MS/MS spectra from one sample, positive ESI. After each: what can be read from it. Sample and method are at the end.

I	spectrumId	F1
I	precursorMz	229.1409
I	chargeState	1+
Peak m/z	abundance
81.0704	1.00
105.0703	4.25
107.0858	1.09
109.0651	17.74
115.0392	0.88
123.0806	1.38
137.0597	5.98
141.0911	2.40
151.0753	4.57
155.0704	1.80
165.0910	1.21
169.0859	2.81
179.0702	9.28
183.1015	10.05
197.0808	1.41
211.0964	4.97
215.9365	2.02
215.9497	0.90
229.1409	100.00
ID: Ion formula C10H22NaO4+; adduct and structure open. This ion alone may not settle the call. tR 4.4 min.

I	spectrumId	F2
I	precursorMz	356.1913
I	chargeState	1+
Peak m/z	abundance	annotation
59.0499	14.29	C3H7O+
117.0549	100.00	C5H9O3+
161.0808	8.57	C7H13O4+
219.2019	5.12
278.1004	5.69
296.1124	6.06
306.0964	5.26
310.1274	5.22
321.1330	7.56
324.1083	12.22
324.1442	4.81
338.1237	11.15
338.1597	5.22
339.1443	5.81
356.1897	5.42	C14H30NO9+ precursor
ID: [M+NH4]+ of C14H26O9; a weak lead is COC(=O)COCCOCCOCCOCCOCC(=O)OC or something close to it. tR 4.4 min.
Ranked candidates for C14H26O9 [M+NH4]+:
COC(=O)COCCOCCOCCOCCOCC(=O)OC (0.22)
O=C(O)CCOCCOCCOCCOCCOCCC(=O)O (0.09)
none of these (0.69)

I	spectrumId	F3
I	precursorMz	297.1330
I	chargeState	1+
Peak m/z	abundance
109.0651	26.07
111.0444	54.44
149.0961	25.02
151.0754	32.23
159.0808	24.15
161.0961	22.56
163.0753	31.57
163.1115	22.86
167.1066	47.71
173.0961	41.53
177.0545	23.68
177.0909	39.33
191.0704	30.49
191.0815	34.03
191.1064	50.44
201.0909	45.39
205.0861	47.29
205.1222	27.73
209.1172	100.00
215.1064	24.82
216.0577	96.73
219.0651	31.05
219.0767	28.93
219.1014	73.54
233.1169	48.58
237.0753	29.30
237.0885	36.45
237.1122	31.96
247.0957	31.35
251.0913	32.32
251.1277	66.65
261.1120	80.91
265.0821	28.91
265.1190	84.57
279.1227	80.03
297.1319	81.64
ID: Mass differences fit H2O to 279.1227, 2 H2O to 261.1120, CH2O2 to 251.1277, CH2O2 + H2O to 233.1169. Fragments with one fitting formula: 173.0961 C12H13O+, 161.0961 C11H13O+, 149.0961 C10H13O+, 111.0444 C6H7O2+, 109.0651 C7H9O+. tR 4.4 min.

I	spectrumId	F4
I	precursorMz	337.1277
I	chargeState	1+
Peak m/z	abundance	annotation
157.1010	16.32	C12H13+
159.0802	15.93	C11H11O+
173.0965	20.14	C12H13O+
175.0754	17.72	C11H11O2+
185.0961	18.40	C13H13O+
187.1118	19.92	C13H15O+
189.0910	18.31	C12H13O2+
199.0757	14.69	C13H11O2+
201.0910	16.17	C13H13O2+
203.0702	17.04	C12H11O3+
203.1069	25.17	C13H15O2+
213.0913	21.97	C14H13O2+
217.0861	26.49	C13H13O3+
217.1223	18.15	C14H17O2+
220.9353	18.09
227.1068	18.66	C15H15O2+
229.1228	15.53	C15H17O2+
231.1016	40.60	C14H15O3+
241.0858	15.22	C15H13O3+ loss of C2H8O4
245.0809	18.99	C14H13O4+ loss of C3H8O3
245.1174	28.00	C15H17O3+ loss of C2H4O4
259.0958	33.91
259.1323	19.30
263.0904	18.73
273.1113	38.21
273.1480	16.08
277.1046	30.13
277.1198	14.84
291.1209	42.36
301.1060	19.64
301.1437	21.01
305.1173	23.54
305.1507	17.66
319.1146	44.14
319.1550	28.22
337.1272	100.00	C17H21O7+ precursor
ID: Ion formula C17H21O7+; adduct and structure open. tR 4.5 min.

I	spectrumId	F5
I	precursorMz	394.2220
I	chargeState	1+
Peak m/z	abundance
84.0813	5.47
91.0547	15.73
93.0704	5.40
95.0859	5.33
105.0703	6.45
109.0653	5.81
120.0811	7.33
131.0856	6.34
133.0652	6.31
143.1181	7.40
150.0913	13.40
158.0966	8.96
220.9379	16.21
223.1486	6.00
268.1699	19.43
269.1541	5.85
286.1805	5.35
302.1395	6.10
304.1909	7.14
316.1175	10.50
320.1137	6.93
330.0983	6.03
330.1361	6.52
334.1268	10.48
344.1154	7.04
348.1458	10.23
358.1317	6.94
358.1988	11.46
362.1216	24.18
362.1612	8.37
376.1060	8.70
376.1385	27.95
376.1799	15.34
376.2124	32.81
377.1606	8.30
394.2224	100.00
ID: Ion formula probably C21H32NO6+. This spectrum alone may not be enough to confirm it. tR 4.6 min.

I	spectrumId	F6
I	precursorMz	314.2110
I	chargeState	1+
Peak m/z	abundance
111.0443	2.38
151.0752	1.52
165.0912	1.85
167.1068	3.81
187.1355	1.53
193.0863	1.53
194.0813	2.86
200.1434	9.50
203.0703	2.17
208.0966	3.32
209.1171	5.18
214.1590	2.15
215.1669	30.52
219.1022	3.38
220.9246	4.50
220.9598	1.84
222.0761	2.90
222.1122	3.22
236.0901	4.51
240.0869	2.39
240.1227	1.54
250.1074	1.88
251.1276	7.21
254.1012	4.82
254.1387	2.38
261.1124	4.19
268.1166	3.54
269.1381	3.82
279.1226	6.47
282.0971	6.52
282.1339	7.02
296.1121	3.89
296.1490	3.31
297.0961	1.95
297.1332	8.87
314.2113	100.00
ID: Ion formula probably C20H28NO2+. tR 4.6 min.

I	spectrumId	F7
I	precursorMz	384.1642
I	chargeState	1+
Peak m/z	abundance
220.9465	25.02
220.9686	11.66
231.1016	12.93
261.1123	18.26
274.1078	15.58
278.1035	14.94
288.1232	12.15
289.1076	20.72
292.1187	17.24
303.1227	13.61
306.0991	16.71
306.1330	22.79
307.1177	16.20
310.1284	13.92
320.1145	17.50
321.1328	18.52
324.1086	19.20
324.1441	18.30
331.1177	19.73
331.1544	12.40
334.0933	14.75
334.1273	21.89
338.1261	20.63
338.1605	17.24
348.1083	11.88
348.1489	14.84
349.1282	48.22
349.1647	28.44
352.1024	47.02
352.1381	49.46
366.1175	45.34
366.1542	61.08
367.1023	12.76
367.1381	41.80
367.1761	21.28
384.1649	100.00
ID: Ion formula C18H26NO8+; adduct and structure open. tR 4.7 min.

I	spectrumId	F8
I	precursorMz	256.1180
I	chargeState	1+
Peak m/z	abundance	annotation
124.0759	11.41	C7H10NO+
136.0757	6.88	C8H10NO+
154.0863	17.25	C8H12NO2+
164.0705	8.02	C9H10NO2+ loss of C3H8O3
168.1019	6.89	C9H14NO2+ loss of C3H4O3
178.0861	4.97	C10H12NO2+ loss of C2H6O3
178.0945	5.29
182.0811	8.76	C9H12NO3+ loss of C3H6O2
192.0652	4.33	C10H10NO3+ loss of C2H8O2
196.0968	100.00	C10H14NO3+ loss of C2H4O2
196.1328	5.47
210.1119	15.37	C11H16NO3+ loss of CH2O2
217.1873	5.27
217.2003	21.23
224.0914	35.45	C11H14NO4+ loss of CH4O
224.1277	8.12
228.1226	4.13	C11H18NO4+ loss of CO
238.1440	5.56
239.1274	6.56
256.1182	33.96	C12H18NO5+ precursor
ID: Ion C12H18NO5+, likely [M+H]+ of C12H17NO5; structure open. tR 4.8 min.

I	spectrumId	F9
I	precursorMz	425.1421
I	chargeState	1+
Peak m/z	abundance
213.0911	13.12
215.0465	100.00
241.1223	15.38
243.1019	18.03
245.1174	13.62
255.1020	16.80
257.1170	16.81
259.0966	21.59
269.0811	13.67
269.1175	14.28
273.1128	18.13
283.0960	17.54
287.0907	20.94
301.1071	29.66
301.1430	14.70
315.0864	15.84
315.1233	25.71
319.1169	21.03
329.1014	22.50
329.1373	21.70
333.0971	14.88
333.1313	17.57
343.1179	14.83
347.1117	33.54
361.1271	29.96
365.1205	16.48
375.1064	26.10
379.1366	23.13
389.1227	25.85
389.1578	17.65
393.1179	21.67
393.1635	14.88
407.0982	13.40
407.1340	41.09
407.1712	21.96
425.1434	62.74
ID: Ion C20H25O10+, likely [M+H]+ of C20H24O10; structure open. tR 4.9 min.

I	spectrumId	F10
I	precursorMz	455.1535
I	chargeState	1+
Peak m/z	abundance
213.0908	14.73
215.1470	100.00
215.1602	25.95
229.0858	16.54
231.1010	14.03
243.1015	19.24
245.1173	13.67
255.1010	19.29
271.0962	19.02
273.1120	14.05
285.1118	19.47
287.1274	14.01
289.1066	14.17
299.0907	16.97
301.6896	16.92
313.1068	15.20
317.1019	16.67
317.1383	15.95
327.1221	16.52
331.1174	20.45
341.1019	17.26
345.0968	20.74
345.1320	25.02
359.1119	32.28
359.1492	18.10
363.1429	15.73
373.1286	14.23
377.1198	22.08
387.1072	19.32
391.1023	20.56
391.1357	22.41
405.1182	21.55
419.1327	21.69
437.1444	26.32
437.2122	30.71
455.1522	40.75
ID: Mass differences fit H2O to 437.1444, 2 H2O to 419.1327. tR 5.0 min.

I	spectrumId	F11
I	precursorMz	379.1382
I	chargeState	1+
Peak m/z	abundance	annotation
173.0965	13.29	C12H13O+
185.0962	13.46	C13H13O+
199.1119	13.73	C14H15O+
201.0912	12.65	C13H13O2+
213.0910	15.76	C14H13O2+
215.1066	12.81	C14H15O2+
227.1065	19.40	C15H15O2+
229.0862	12.40	C14H13O3+
231.1014	21.25	C14H15O3+
241.0860	17.50	C15H13O3+
245.1173	14.04	C15H17O3+
255.1015	21.31	C16H15O3+
255.1377	15.31	C17H19O2+
257.1174	12.62	C16H17O3+
259.0965	19.15	C15H15O4+
259.1331	15.97	C16H19O3+
273.1117	29.49
273.1493	14.21	C17H21O3+
283.0970	17.80	C17H15O4+ loss of C2H8O4
283.1325	12.74	C18H19O3+ loss of CH4O5
287.0902	15.98
287.1273	22.79
301.1057	33.13
301.1424	13.76
315.1218	24.56
315.1583	18.36
319.1157	26.61
329.1017	14.60	C18H17O6+ loss of CH6O2
333.1320	32.64
333.1675	14.76
343.1181	14.36	C19H19O6+ loss of 2 H2O
343.1537	18.01
347.1132	23.62	C18H19O7+ loss of CH4O
361.1261	34.28
361.1624	28.61
379.1382	100.00	C19H23O8+ precursor
ID: Ion C19H23O8+, likely [M+H]+ of C19H22O8; structure open. tR 5.0 min.

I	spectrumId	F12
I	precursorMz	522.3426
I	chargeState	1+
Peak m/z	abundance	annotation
58.0370	2.52
72.9518	1.52
73.9117	2.10
79.0551	1.67	C6H7+
95.0495	2.90	C6H7O+
105.0706	1.75	C8H9+
107.0857	1.78	C8H11+
109.0657	2.16	C7H9O+
110.0968	30.42	C7H12N+
125.0596	2.03	C7H9O2+
139.1365	1.70
145.0652	2.11	C10H9O+
151.0144	2.10
216.8622	19.93
216.8756	10.49
301.6858	3.45
402.1559	1.88
416.3162	7.32	C26H42NO3+
434.3270	12.57	C26H44NO4+ loss of C3H4O3
458.1869	2.78
482.5132	2.18
486.2183	2.81
486.3233	2.80	C29H44NO5+ loss of 2 H2O
490.1756	3.47
504.1870	2.33
504.2288	2.52
504.3322	17.13	C29H46NO6+ loss of H2O
522.3431	100.00	C29H48NO7+ precursor
ID: Ion formula probably C29H48NO7+. tR 5.3 min.

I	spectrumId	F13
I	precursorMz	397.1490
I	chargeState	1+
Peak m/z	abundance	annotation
159.0806	18.84	C11H11O+
189.0908	23.10	C12H13O2+
203.1068	22.36	C13H15O2+
213.0911	19.95	C14H13O2+
215.1065	21.48	C14H15O2+
217.0858	20.09	C13H13O3+
220.9490	24.89
229.1219	21.30	C15H17O2+
231.1017	36.60	C14H15O3+
241.0855	21.92
241.1221	19.35	C16H17O2+
245.0811	24.13	C14H13O4+
245.1179	27.17	C15H17O3+
255.1015	20.15	C16H15O3+
259.0966	41.21	C15H15O4+
273.1118	36.50	C16H17O4+
277.1072	26.25	C15H17O5+
287.0912	28.76	C16H15O5+
287.1281	24.89	C17H19O4+
291.1223	29.88
301.1073	32.45	C17H17O5+ loss of C2H8O4
301.1435	29.81	C18H21O4+ loss of CH4O5
305.1014	36.67
305.1373	23.75
319.1169	51.07
333.1321	32.89
337.1266	35.94
347.1115	38.40
347.1486	21.66
351.1432	40.50
361.1272	25.85
361.1648	23.02
365.1209	35.23
379.1369	55.13
379.1750	29.98
397.1481	100.00	C19H25O9+ precursor
ID: Ion C19H25O9+, likely [M+H]+ of C19H24O9; structure open. tR 5.8 min.

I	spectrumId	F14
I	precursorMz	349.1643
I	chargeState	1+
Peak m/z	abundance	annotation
157.1014	17.71	C12H13+
159.0807	18.70	C11H11O+
171.1168	21.83	C13H15+
173.0960	17.49	C12H13O+
183.1168	15.54	C14H15+
187.1117	17.66	C13H15O+
199.1119	15.77	C14H15O+
201.0910	24.17	C13H13O2+
201.1278	14.95	C14H17O+
211.1120	19.93	C15H15O+
215.1068	31.67	C14H15O2+
225.0905	17.42
225.1270	15.50	C16H17O+
229.0863	25.11	C14H13O3+
229.1225	35.62	C15H17O2+
243.1015	34.84	C15H15O3+
243.1382	34.04	C16H19O2+
257.1169	30.13	C16H17O3+ loss of C3H8O3
257.1536	17.07	C17H21O2+ loss of C2H4O4
261.1124	23.64	C15H17O4+ loss of C4H8O2
271.0961	31.92	C16H15O4+ loss of C3H10O2
271.1328	41.59	C17H19O3+ loss of C2H6O3
275.1273	26.14
285.1116	23.64
285.1491	27.36	C18H21O3+ loss of CH2O2 + H2O
289.1062	35.98
289.1435	36.83	C17H21O4+ loss of C2H4O2
303.1223	35.25
303.1586	41.34
313.1440	22.39	C19H21O4+ loss of 2 H2O
317.0994	23.75
317.1392	23.39	C18H21O5+ loss of CH4O
331.1165	37.25
331.1531	63.73
331.1885	15.63
349.1652	100.00	C19H25O6+ precursor
ID: Ion C19H25O6+, likely [M+H]+ of C19H24O6; structure open. tR 5.8 min.

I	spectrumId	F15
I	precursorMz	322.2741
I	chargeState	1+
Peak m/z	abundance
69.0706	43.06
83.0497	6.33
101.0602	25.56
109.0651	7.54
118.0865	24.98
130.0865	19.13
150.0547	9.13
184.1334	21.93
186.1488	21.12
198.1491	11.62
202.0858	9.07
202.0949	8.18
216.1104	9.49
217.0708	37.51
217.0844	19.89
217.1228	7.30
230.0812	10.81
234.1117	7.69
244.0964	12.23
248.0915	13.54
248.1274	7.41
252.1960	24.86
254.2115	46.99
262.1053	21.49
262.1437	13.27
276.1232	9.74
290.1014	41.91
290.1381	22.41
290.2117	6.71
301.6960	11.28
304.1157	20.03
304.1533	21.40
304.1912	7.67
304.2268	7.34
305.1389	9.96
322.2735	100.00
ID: Ion formula probably C20H36NO2+. tR 5.9 min.

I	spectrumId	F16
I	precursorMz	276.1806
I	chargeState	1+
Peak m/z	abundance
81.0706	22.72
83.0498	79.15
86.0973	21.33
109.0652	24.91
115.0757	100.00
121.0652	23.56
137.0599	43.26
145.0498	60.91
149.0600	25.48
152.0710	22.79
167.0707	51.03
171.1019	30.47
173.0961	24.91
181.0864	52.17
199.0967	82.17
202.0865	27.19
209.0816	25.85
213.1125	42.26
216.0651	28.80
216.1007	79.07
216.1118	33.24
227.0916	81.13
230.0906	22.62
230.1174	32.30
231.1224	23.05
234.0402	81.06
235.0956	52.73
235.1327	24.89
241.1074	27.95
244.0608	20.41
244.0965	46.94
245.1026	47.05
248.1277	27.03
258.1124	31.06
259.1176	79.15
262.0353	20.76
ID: Ion formula probably C13H26NO5+. tR 5.9 min.

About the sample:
Species named by the depositors: Synechococcus and Environmental
Instrument: Q-Exactive HF
Preparation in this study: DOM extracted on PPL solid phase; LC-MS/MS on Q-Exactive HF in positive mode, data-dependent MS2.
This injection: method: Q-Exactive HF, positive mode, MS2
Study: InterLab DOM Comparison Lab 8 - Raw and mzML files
Keywords: InterLab DOM Samples
Accession: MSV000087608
